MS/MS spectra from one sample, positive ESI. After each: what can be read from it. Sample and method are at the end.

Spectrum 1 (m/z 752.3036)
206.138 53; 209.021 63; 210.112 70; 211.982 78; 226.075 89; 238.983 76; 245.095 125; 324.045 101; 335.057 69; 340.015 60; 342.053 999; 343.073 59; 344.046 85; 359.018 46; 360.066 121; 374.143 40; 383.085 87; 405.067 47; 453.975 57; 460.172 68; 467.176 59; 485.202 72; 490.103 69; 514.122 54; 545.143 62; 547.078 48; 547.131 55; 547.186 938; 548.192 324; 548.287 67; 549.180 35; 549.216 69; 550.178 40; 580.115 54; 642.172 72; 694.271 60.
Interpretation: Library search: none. Tentative formulas, best first: C43H46NO11+ (score 0.08, explains 96%). Retention 1.0 min.

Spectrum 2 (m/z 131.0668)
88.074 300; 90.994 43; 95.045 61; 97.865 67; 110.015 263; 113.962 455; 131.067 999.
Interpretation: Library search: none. No confident formula. Precursor loses 2 H2O to 95.045. Retention 1.1 min.

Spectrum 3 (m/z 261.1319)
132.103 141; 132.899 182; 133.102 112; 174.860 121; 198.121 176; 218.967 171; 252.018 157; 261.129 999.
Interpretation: Tentative composition C10H22NaO6+. Another ion of the same compound would help confirm this. Retention 1.4 min.

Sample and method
Organism: Homo sapiens
MS platform: maXis
Preparation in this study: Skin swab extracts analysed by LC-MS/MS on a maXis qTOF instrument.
Material: skin swab extract
Title: skin swabs
Accession: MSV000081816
